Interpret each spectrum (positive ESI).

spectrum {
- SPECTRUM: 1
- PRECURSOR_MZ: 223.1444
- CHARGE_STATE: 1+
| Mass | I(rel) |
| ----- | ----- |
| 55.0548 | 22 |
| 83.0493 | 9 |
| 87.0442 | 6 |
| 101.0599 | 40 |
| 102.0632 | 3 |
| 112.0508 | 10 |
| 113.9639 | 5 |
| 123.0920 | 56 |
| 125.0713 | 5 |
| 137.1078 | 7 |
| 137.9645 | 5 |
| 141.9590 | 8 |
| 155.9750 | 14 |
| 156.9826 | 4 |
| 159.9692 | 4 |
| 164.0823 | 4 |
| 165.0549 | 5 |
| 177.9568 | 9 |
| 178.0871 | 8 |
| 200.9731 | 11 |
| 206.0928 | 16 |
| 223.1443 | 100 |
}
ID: Ion formula probably C12H19N2O2+. Confidence 0.81. Retention 33 s.
Fragment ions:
  55.0548 C4H7+
  83.0493 C5H7O+
  87.0442 C4H7O2+
  101.0599 C5H9O2+
  123.0920 C7H11N2+
  125.0713 C6H9N2O+ (loss of C6H10O)
  137.1078 C8H13N2+ (loss of C4H6O2)
  178.0871 C10H12NO2+ (loss of C2H7N)
  223.1443 C12H19N2O2+ precursor

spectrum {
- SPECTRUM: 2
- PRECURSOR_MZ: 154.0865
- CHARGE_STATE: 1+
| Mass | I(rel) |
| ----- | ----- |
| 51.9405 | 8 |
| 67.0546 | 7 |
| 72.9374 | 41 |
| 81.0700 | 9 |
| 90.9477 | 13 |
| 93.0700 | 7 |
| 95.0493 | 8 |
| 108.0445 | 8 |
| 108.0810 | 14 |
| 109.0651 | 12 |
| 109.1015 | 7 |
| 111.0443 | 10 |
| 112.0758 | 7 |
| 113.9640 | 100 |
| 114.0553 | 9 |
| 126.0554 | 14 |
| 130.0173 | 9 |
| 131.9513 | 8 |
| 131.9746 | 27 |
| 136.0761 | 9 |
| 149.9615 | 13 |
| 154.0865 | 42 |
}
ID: Composition C8H12NO2+; not identified further. This scan alone may not settle the call. Retention 43 s.

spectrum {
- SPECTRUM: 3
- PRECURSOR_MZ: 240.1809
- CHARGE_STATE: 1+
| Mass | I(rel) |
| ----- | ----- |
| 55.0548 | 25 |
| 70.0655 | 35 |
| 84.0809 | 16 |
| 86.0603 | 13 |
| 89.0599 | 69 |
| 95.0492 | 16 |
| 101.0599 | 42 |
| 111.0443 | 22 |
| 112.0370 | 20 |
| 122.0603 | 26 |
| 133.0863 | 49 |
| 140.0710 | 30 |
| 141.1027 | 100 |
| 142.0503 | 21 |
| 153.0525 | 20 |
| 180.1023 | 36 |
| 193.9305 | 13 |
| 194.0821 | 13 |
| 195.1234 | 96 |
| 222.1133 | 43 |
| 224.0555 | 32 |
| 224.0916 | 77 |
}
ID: Ion formula probably C10H26NO5+. This spectrum alone may not be enough to confirm it. Retention 33 s.

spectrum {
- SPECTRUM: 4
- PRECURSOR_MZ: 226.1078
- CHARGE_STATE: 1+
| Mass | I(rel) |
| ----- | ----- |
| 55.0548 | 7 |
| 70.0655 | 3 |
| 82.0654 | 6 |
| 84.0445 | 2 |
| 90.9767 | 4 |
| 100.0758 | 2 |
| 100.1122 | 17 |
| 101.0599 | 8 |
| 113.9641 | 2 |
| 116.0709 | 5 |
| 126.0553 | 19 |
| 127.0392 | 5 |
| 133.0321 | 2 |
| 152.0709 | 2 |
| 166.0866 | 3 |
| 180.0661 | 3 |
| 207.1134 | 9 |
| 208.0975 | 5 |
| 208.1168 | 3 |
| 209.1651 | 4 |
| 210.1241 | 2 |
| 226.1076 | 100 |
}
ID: Ion C11H16NO4+, likely [M+H]+ of C11H15NO4; structure open. Confidence 0.88. Retention 38 s.
Fragment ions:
  55.0548 C4H7+
  70.0655 C4H8N+
  82.0654 C5H8N+
  84.0445 C4H6NO+
  100.0758 C5H10NO+
  101.0599 C5H9O2+
  116.0709 C5H10NO2+
  126.0553 C6H8NO2+
  127.0392 C6H7O3+ (loss of C5H9NO)
  152.0709 C8H10NO2+ (loss of C3H6O2)
  166.0866 C9H12NO2+ (loss of C2H4O2)
  180.0661 C9H10NO3+ (loss of C2H6O)
  208.0975 C11H14NO3+ (loss of H2O)
  226.1076 C11H16NO4+ precursor

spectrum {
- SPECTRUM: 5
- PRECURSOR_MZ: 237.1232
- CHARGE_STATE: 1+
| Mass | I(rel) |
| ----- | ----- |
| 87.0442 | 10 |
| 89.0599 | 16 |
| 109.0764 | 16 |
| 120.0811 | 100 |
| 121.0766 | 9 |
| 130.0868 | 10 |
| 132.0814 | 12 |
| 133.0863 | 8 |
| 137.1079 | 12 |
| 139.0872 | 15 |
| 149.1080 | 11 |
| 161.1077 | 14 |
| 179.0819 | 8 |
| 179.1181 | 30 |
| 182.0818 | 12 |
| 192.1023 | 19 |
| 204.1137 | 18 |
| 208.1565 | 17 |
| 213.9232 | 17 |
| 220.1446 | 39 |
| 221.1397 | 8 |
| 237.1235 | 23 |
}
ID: Ion C12H17N2O3+, likely [M+H]+ of C12H16N2O3; structure open. This scan alone may not settle the call. Confidence 0.88. Retention 37 s.
Fragment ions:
  87.0442 C4H7O2+
  109.0764 C6H9N2+
  120.0811 C8H10N+
  121.0766 C7H9N2+
  130.0868 C6H12NO2+
  132.0814 C9H10N+
  137.1079 C8H13N2+
  139.0872 C7H11N2O+ (loss of C5H6O2)
  149.1080 C9H13N2+ (loss of C3H4O3)
  161.1077 C10H13N2+ (loss of C2H4O3)
  179.0819 C9H11N2O2+ (loss of C3H6O)
  179.1181 C10H15N2O+ (loss of C2H2O2)
  182.0818 C9H12NO3+ (loss of C3H5N)
  192.1023 C11H14NO2+ (loss of CH3NO)
  237.1235 C12H17N2O3+ precursor

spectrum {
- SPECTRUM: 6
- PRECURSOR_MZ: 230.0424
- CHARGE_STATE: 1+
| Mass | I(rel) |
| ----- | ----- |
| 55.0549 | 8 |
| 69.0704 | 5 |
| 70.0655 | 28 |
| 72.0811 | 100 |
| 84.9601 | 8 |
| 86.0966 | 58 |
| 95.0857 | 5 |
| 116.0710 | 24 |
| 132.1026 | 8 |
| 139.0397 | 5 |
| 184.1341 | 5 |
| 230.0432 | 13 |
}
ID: Low-mass fragments fit 139.0397 C7H7O3+, 116.0710 C5H10NO2+, 72.0811 C4H10N+, 70.0655 C4H8N+, 55.0549 C4H7+. Candidate ion formulas, none certain: C5H13NO7P+ 0.30; C7H13KNO5+ 0.11. Retention 46 s.

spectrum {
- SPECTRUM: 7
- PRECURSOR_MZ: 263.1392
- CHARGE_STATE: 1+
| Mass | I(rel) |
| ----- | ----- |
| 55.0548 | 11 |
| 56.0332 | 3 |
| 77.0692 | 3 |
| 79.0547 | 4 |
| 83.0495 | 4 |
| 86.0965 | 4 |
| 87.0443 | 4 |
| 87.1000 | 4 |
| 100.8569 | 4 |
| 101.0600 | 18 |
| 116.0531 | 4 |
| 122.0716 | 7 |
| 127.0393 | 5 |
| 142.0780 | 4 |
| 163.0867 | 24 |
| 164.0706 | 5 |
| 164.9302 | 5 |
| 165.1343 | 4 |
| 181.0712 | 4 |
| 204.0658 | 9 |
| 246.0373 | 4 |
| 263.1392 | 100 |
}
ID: Ion formula probably C14H19N2O3+. Confidence 0.61. Retention 40 s.
Fragment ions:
  55.0548 C4H7+
  79.0547 C6H7+
  83.0495 C5H7O+
  86.0965 C5H12N+
  87.0443 C4H7O2+
  101.0600 C5H9O2+
  127.0393 C6H7O3+
  142.0780 C11H10+•
  163.0867 C9H11N2O+
  164.0706 C9H10NO2+ (loss of C5H9NO)
  204.0658 C11H10NO3+ (loss of C3H9N)
  263.1392 C14H19N2O3+ precursor

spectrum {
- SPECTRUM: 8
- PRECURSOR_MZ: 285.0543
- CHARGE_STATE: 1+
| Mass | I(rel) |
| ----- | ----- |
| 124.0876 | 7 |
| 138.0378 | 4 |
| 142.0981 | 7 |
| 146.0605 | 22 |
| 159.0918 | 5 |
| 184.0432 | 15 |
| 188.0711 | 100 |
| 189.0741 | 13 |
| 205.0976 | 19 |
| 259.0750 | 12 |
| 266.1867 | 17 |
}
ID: Tentatively 3-(1H-indol-3-yl)-2-(sulfoamino)propanoic acid, O=C(O)C(Cc1c[nH]c2ccccc12)NS(=O)(=O)O (C11H12N2O5S, [M+H]+). Confidence 0.66. Retention 44 s.
Structure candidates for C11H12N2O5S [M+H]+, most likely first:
  3-(1H-indol-3-yl)-2-(sulfoamino)propanoic acid, O=C(O)C(Cc1c[nH]c2ccccc12)NS(=O)(=O)O, p=66%
  not listed, p=34%
Fragment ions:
  138.0378 C7H8NS+
  146.0605 C9H8NO+
  159.0918 C10H11N2+
  184.0432 C8H10NO2S+
  188.0711 C11H10NO2+ (loss of H3NO3S)
  205.0976 C11H13N2O2+ (loss of SO3)

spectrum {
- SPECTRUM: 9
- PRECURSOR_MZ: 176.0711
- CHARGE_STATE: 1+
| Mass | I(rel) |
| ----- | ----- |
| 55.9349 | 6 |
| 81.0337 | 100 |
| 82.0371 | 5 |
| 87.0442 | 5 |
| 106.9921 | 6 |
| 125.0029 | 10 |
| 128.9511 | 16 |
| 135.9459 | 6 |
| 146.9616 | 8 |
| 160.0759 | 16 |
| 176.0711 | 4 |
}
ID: Ion formula probably C10H10NO2+. Confidence 0.50. Retention 34 s.
Fragment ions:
  81.0337 C5H5O+ (loss of C5H5NO)
  87.0442 C4H7O2+ (loss of C6H3N)
  176.0711 C10H10NO2+ precursor

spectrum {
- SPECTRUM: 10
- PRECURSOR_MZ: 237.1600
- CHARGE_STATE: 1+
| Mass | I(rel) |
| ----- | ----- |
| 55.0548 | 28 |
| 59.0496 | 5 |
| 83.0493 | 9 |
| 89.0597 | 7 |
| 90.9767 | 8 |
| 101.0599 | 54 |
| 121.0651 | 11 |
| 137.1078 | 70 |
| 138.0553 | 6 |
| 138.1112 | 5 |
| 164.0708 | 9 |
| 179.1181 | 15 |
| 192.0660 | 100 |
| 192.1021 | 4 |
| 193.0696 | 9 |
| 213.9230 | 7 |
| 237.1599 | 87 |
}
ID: Composition C13H21N2O2+; not identified further. This scan alone may not settle the call. Confidence 0.97. Retention 45 s.
Fragment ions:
  55.0548 C4H7+
  59.0496 C3H7O+
  83.0493 C5H7O+
  101.0599 C5H9O2+
  121.0651 C8H9O+
  137.1078 C8H13N2+
  138.0553 C7H8NO2+ (loss of C6H13N)
  164.0708 C9H10NO2+ (loss of C4H11N)
  179.1181 C10H15N2O+ (loss of C3H6O)
  192.1021 C11H14NO2+ (loss of C2H7N)
  237.1599 C13H21N2O2+ precursor

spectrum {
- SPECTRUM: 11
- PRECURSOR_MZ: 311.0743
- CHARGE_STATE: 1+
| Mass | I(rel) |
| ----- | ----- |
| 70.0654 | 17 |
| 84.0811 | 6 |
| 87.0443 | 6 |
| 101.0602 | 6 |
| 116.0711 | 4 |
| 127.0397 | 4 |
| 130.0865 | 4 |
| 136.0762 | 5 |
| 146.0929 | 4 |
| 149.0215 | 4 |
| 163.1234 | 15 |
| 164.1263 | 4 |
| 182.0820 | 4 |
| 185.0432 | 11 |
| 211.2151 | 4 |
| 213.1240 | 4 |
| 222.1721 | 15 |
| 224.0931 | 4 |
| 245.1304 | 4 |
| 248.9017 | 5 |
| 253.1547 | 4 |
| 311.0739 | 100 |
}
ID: Losses from the precursor: C6H10O5 to 149.0215. Low-mass fragments fit 146.0929 C5H12N3O2+, 136.0762 C8H10NO+, 130.0865 C6H12NO2+, 127.0397 C6H7O3+, 116.0711 C5H10NO2+, 101.0602 C5H9O2+, 87.0443 C4H7O2+, 84.0811 C5H10N+, 70.0654 C4H8N+. Retention 32 s.

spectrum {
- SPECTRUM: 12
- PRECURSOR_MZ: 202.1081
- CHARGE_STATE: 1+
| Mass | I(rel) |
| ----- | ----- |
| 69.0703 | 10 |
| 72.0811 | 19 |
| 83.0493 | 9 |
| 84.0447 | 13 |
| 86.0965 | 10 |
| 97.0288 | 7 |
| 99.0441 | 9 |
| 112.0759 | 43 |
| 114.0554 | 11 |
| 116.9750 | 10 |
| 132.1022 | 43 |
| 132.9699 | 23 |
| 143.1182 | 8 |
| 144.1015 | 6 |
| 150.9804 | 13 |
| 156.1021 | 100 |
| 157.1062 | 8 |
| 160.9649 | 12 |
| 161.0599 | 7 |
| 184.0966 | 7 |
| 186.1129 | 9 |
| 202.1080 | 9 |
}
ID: Ion C9H16NO4+, likely [M+H]+ of C9H15NO4; structure open. Confidence 0.81. Retention 46 s.
Fragment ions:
  69.0703 C5H9+
  72.0811 C4H10N+
  83.0493 C5H7O+
  84.0447 C4H6NO+
  86.0965 C5H12N+
  97.0288 C5H5O2+
  99.0441 C5H7O2+
  112.0759 C6H10NO+ (loss of C3H6O3)
  114.0554 C5H8NO2+ (loss of C4H8O2)
  132.1022 C6H14NO2+ (loss of C3H2O2)
  144.1015 C7H14NO2+ (loss of C2H2O2)
  156.1021 C8H14NO2+ (loss of CH2O2)
  184.0966 C9H14NO3+ (loss of H2O)
  202.1080 C9H16NO4+ precursor

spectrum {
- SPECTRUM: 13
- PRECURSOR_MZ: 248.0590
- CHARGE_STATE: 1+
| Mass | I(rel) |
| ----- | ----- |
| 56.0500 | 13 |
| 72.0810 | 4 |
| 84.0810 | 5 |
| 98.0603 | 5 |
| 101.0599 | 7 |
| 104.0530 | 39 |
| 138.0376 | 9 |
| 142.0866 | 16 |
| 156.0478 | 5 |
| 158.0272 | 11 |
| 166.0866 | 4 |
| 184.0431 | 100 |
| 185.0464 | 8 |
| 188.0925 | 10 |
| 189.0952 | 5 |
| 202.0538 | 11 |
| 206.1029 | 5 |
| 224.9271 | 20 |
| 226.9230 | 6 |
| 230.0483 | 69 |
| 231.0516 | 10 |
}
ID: Ion C9H14NO5S+, likely [M+H]+ of C9H13NO5S; structure open. Confidence 0.87. Retention 36 s.
Structure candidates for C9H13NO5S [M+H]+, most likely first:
  CSCCC(NC(=O)C=CC(=O)O)C(=O)O, p=33%
  C=C(C(=O)O)C(=O)NC(CCSC)C(=O)O (in silico), p=4%
  not listed, p=63%
Fragment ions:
  56.0500 C3H6N+
  72.0810 C4H10N+
  84.0810 C5H10N+
  98.0603 C5H8NO+
  101.0599 C5H9O2+
  104.0530 C4H10NS+
  138.0376 C7H8NS+
  142.0866 C7H12NO2+
  156.0478 C7H10NOS+ (loss of C2H4O4)
  158.0272 C6H8NO2S+ (loss of C3H6O3)
  166.0866 C9H12NO2+ (loss of H2O3S)
  184.0431 C8H10NO2S+ (loss of CH2O2 + H2O)
  188.0925 C8H14NO4+ (loss of COS)
  202.0538 C8H12NO3S+ (loss of CH2O2)
  230.0483 C9H12NO4S+ (loss of H2O)

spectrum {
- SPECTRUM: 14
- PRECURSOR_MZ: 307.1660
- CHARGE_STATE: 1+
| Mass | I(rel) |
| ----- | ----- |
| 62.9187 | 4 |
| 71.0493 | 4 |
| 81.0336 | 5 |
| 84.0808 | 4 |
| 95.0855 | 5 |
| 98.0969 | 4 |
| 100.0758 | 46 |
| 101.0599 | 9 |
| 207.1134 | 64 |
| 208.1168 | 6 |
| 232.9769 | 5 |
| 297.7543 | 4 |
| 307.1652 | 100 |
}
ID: Ion formula probably C16H23N2O4+. Another ion of the same compound would help confirm this. Confidence 0.68. Retention 47 s.
Fragment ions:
  71.0493 C4H7O+
  81.0336 C5H5O+
  84.0808 C5H10N+
  95.0855 C7H11+
  98.0969 C6H12N+
  100.0758 C5H10NO+
  101.0599 C5H9O2+
  207.1134 C11H15N2O2+
  307.1652 C16H23N2O4+ precursor

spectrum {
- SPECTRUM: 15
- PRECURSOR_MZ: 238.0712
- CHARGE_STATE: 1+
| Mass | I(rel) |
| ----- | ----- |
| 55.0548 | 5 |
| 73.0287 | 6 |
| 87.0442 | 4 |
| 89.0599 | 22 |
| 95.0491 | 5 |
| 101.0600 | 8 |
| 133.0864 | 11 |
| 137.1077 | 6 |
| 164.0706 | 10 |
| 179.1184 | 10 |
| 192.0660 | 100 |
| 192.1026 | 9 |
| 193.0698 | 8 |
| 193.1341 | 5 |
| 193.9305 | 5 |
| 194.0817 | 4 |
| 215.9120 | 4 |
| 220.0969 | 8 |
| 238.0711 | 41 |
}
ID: Ion C11H12NO5+, likely [M+H]+ of C11H11NO5; structure open. Confidence 0.89. Retention 43 s.
Fragment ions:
  55.0548 C4H7+
  73.0287 C3H5O2+
  87.0442 C4H7O2+
  95.0491 C6H7O+
  101.0600 C5H9O2+
  164.0706 C9H10NO2+ (loss of C2H2O3)
  192.0660 C10H10NO3+ (loss of CH2O2)
  194.0817 C10H12NO3+ (loss of CO2)
  238.0711 C11H12NO5+ precursor

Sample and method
Organism or sample type: Homo sapiens
MS platform: Q Exactive
Study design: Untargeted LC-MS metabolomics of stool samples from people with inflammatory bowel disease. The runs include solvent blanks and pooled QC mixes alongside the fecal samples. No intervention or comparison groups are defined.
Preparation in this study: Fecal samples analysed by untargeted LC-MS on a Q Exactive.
Material: feces
Clinical group: inflammatory bowel disease
Dataset: IBD Stool Samples Metabolomics
Tags: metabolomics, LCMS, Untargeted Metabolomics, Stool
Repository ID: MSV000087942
